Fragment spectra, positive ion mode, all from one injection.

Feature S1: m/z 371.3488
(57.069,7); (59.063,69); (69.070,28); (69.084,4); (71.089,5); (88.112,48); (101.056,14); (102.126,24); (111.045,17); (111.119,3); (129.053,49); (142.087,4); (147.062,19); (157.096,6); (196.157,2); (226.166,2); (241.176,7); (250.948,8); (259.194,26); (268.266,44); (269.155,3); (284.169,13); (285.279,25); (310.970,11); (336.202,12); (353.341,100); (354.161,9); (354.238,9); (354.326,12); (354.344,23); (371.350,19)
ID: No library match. Formula: undetermined. Small ions: 111.045 C6H7O2+, 88.112 C5H14N+, 69.070 C5H9+. Elutes at 5.1 min.

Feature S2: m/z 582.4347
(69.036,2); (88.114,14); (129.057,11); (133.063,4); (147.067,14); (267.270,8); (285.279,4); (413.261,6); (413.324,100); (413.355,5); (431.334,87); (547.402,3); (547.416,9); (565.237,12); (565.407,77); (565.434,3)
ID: Ion formula probably C33H60NO7+. Elutes at 4.9 min.
Annotated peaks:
  565.407: C33H57O7+ (NH3 lost)
  431.334: C24H47O6+
  413.324: C24H45O5+
  285.279: C18H37O2+
  267.270: C18H35O+

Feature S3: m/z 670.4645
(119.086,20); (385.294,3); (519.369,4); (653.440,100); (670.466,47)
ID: Ion C40H64NO7+, likely [M+NH4]+ of C40H60O7; structure open. Elutes at 5.3 min.
Chance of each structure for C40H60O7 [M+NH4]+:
  CCCCCCCCCCCCCCCCCC(=O)OCC(O)C1OC(c2ccc(C)cc2)OC2COC(c3ccc(C)cc3)OC21: 0.30
  CCCCCCCCCCCCCCCCCC(=O)OCC(O)C1OC(c2ccc(C)c(C)c2)OC2COC(c3ccccc3)OC21 (in silico): 0.03
  CCCCCCCCCCCCCCCC(=O)OCC(O)C1OC(c2ccc(CC)cc2)OC2COC(c3ccc(CC)cc3)OC21 (in silico): 0.03
  not listed: 0.64
Annotated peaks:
  670.466: C40H64NO7+ (precursor)
  653.440: C40H61O7+ (NH3 lost)
  519.369: C31H51O6+
  119.086: C9H11+

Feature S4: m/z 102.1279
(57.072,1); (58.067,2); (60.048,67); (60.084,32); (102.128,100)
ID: Ion formula probably C6H16N+. Elutes at 5.0 min.

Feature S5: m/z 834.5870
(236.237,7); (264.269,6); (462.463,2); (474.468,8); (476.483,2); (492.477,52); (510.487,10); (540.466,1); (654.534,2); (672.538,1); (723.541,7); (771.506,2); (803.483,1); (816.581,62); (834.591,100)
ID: Tentatively the lipid Hex2Cer 32:1;O2 (C44H83NO13, [M+H]+). Elutes at 5.2 min.
Annotated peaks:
  834.591: C44H84NO13+ (precursor)
  816.581: C44H82NO12+ (H2O lost)
  723.541: C42H75O9+
  654.534: C38H72NO7+
  510.487: C32H64NO3+
  492.477: C32H62NO2+
  474.468: C32H60NO+
  264.269: C18H34N+
  236.237: C16H30N+

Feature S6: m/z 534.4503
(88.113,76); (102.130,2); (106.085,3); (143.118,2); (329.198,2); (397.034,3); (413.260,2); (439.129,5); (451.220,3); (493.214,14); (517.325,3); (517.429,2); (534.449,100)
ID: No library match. Tentative formulas, best first: C33H60NO4+ 0.10. Small ions: 88.113 C5H14N+. Elutes at 5.3 min.

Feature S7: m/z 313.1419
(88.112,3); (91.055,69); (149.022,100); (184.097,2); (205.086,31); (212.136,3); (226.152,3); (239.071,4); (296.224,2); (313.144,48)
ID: [M+H]+ of C19H20O4; probably Benzyl butyl phthalate, CCCCOC(=O)c1ccccc1C(=O)OCc1ccccc1 or a near isomer. Class: Benzene and substituted derivatives. Elutes at 5.1 min.
Chance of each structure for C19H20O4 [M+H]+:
  Benzyl butyl phthalate, CCCCOC(=O)c1ccccc1C(=O)OCc1ccccc1: 0.45
  not listed: 0.55
Annotated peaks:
  313.144: C19H21O4+ (precursor)
  205.086: C12H13O3+
  149.022: C8H5O3+
  91.055: C7H7+

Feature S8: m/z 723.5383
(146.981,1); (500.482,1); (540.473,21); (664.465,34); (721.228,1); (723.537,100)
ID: Tentatively the lipid SM 34:2;O2 (C39H77N2O6P, [M+Na]+). Elutes at 5.2 min.
Annotated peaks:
  723.537: C39H77N2NaO6P+ (precursor)
  664.465: C36H68NNaO6P+ (C3H9N lost)
  540.473: C34H63NNaO2+

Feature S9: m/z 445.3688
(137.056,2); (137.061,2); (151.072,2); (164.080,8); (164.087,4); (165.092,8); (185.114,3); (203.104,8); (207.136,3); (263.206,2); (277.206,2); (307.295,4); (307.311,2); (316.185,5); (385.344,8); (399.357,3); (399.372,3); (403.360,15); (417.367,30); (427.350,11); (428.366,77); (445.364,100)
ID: Ion formula probably C29H49O3+. A better scan would help confirm this. Elutes at 4.9 min.
Chance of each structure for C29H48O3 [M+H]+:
  C=C(C(=O)CC(C)C1CCC2(O)C3CCC4C(C)C(O)CCC4(C)C3CCC12C)C(C)C: 0.15
  CC(C)CCCC(C)C1CCC2C3CCC4C(C)(C)OC5CC(=O)OCC54C3CCC12C: 0.08
  CC(C)CCCC(C)C1CCC2C3C(=O)CC4CC(CC(=O)O)CCC4(C)C3CCC12C: 0.06
  C=C(C(=O)CC(C)C1CCC2C1(C)CCC1C3(C)CCC(O)C(C)C3CCC21O)C(C)C: 0.03
  not listed: 0.68
Annotated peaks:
  445.364: C29H49O3+ (precursor)
  428.366: C29H48O2+•
  403.360: C27H47O2+ (C2H2O lost)
  385.344: C27H45O+ (C2H4O2 lost)

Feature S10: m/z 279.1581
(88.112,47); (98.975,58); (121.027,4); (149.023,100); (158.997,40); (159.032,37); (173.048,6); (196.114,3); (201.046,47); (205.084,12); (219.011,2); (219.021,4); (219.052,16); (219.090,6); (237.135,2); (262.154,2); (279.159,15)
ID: Ion formula probably C16H23O4+. May be an in-source fragment. Some main peaks are unassigned, so the spectrum may be mixed. Elutes at 5.2 min.

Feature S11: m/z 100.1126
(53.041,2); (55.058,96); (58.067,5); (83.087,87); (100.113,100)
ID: Ion formula C6H14N+; adduct and structure open. Elutes at 5.0 min.

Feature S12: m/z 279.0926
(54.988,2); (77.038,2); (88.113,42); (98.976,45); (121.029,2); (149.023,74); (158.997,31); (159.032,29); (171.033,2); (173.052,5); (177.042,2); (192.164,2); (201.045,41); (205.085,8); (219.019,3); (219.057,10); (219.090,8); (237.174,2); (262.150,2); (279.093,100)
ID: Ion formula C18H16OP+; adduct and structure open. Some main peaks are unassigned, so the spectrum may be mixed. Elutes at 5.0 min.

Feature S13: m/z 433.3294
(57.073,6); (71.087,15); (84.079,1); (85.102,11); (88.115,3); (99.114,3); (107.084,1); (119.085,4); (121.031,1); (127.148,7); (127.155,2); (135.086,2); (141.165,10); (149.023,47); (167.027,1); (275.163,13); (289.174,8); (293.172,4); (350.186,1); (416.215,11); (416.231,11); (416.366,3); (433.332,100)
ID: Ion formula C27H45O4+; adduct and structure open. A better scan would help confirm this. Elutes at 5.2 min.

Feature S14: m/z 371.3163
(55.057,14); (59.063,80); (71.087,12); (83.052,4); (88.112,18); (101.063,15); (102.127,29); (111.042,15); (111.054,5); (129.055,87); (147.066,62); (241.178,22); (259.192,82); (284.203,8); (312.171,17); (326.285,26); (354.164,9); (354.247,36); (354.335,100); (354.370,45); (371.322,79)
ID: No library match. Formula: undetermined. Small ions: 102.127 C6H16N+, 88.112 C5H14N+. Elutes at 5.3 min.

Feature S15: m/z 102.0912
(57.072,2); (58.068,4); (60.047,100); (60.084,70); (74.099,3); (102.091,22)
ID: Ion formula probably C5H12NO+. Elutes at 5.3 min.

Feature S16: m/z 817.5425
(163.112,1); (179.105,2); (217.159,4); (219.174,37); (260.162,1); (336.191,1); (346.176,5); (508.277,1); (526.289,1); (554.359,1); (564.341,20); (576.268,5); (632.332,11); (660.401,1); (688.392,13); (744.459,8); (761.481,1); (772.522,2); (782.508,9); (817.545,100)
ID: Ion C48H73N4O7+, likely [M+NH4]+ of C48H69N3O7; structure open. Class: Benzene and substituted derivatives. Elutes at 5.3 min.
Chance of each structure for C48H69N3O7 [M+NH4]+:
  CC(C)(C)c1cc(Cn2c(=O)n(Cc3cc(C(C)(C)C)c(O)c(C(C)(C)C)c3)c(=O)n(C(O)c3cc(C(C)(C)C)c(O)c(C(C)(C)C)c3)c2=O)cc(C(C)(C)C)c1O (in silico): 0.12
  CC(C)(C)c1cc(Cn2c(=O)n(Cc3cc(C(C)(C)C)c(O)c(C(C)(C)C)c3)c(=O)n(Cc3cc(C(C)(C)C)c(O)c(C(C)(C)CO)c3)c2=O)cc(C(C)(C)C)c1O (in silico): 0.04
  not listed: 0.84
Annotated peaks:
  817.545: C48H73N4O7+ (precursor)
  782.508: C48H68N3O6+ (H2O + NH3 lost)
  772.522: C47H70N3O6+ (CH3NO lost)
  761.481: C44H65N4O7+ (C4H8 lost)
  744.459: C44H62N3O7+ (C4H11N lost)
  688.392: C40H54N3O7+
  632.332: C36H46N3O7+
  576.268: C32H38N3O7+
  564.341: C33H46N3O5+
  346.176: C18H24N3O4+
  219.174: C15H23O+
  217.159: C15H21O+

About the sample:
Organism: Homo sapiens
Method: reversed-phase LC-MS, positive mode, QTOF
Material: plasma
Clinical group: scleroderma, high risk, normal pulmonary pressures
Treatment: rest
Dataset: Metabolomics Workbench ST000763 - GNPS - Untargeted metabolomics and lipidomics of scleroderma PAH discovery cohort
